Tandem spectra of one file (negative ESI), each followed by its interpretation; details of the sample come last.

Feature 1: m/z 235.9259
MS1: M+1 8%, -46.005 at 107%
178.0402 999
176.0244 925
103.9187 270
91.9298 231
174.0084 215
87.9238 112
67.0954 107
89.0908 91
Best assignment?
Likely inorganic or metal-containing ion. A better scan would help confirm this. Estimated probability 0.78. It comes off at 15.0 min. Energy setting: 21.5.

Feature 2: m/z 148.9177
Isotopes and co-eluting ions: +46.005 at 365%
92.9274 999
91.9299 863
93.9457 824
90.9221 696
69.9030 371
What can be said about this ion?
Likely inorganic or metal-containing ion. Estimated probability 0.80. It comes off at 15.0 min. Energy setting: 21.5.

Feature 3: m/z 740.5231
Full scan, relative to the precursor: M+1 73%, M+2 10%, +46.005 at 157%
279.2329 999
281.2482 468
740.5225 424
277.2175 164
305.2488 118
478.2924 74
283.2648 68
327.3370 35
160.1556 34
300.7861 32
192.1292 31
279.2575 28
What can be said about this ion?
A weak lead: PE 36:3, C41H76NO8P, [M-H]-. Estimated probability 0.51. It comes off at 15.0 min. Energy setting: 21.5.
Peaks:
- 740.5225 C41H75NO8P- (precursor)
- 478.2924 C23H45NO7P-
- 305.2488 C20H33O2-
- 283.2648 C18H35O2-
- 281.2482 C18H33O2-
- 279.2329 C18H31O2-
- 277.2175 C18H29O2-

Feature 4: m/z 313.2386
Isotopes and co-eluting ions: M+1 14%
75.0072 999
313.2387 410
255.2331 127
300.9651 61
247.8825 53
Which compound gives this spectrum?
C18H33O4-; most likely C18H34O4 as [M-H]-. No structure assigned. Much of the strong signal is not assigned to this ion. It comes off at 15.0 min. Energy setting: 21.5.

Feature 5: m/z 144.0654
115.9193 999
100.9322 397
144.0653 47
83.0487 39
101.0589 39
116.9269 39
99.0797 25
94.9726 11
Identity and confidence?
Likely inorganic or metal-containing ion. Estimated probability 0.80. It comes off at 15.0 min. Energy setting: 21.5.

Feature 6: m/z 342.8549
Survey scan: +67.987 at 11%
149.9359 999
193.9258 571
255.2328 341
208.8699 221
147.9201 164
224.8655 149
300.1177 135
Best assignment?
Likely inorganic or metal-containing ion. Estimated probability 0.80. It comes off at 15.0 min. Energy setting: 21.5.

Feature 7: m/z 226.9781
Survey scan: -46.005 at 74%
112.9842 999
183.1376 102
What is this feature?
Likely inorganic or metal-containing ion. A better scan would help confirm this. Estimated probability 0.78. It comes off at 15.0 min. Energy setting: 21.5.

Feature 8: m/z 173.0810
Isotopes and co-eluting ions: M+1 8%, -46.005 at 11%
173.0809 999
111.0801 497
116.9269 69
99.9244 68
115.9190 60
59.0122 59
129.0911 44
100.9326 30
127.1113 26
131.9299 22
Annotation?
Likely inorganic or metal-containing ion. A better scan would help confirm this. Estimated probability 0.78. It comes off at 15.0 min. Energy setting: 21.5.

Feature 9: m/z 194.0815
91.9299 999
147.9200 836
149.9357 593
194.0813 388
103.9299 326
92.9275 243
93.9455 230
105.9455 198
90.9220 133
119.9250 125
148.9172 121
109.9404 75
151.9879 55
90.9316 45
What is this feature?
Likely inorganic or metal-containing ion. Estimated probability 0.80. The spectrum may be mixed. It comes off at 15.0 min. Energy setting: 21.5.

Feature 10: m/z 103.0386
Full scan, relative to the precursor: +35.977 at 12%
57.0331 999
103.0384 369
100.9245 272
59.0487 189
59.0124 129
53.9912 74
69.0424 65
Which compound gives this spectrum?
Losses from the precursor: CO2 to 59.0487, CH2O2 to 57.0331. It comes off at 15.0 min. Energy setting: 21.5.

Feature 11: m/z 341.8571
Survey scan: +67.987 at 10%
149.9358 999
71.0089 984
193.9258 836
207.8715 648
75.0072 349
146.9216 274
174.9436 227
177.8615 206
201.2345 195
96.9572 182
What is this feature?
Likely inorganic or metal-containing ion. A better scan would help confirm this. Estimated probability 0.78. It comes off at 15.0 min. Energy setting: 21.5.

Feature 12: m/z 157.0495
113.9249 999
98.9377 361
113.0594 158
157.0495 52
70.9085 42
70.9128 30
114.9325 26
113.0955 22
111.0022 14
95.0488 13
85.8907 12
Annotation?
Likely inorganic or metal-containing ion. Estimated probability 0.80. The spectrum may be mixed. It comes off at 15.0 min. Energy setting: 21.5.

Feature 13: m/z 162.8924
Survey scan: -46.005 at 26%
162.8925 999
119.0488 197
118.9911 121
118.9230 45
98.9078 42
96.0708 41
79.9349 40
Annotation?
Likely inorganic or metal-containing ion. A better scan would help confirm this. Estimated probability 0.78. It comes off at 15.0 min. Energy setting: 21.5.

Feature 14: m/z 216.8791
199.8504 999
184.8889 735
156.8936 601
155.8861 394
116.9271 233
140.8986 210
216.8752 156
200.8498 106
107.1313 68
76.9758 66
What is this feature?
Likely inorganic or metal-containing ion. Estimated probability 0.80. The spectrum may be mixed. It comes off at 15.0 min. Energy setting: 21.5.

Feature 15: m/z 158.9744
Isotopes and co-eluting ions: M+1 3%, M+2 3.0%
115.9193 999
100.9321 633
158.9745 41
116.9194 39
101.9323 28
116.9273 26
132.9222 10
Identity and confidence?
Likely inorganic or metal-containing ion. Estimated probability 0.80. It comes off at 15.0 min. Energy setting: 21.5.

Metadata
Source: Solanum lycopersicum
MS platform: Thermo Q Exactive Plus Orbitrap
Study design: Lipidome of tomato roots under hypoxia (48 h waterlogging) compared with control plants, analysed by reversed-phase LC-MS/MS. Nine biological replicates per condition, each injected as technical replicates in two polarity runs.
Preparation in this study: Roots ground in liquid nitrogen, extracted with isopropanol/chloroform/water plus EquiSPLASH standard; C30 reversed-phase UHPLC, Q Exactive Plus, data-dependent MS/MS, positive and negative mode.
Treatment: control (no waterlogging)
Extract: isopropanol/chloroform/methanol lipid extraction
Strain: Moneymaker
Method: C30 reversed phase, negative mode
Material: roots
Dataset: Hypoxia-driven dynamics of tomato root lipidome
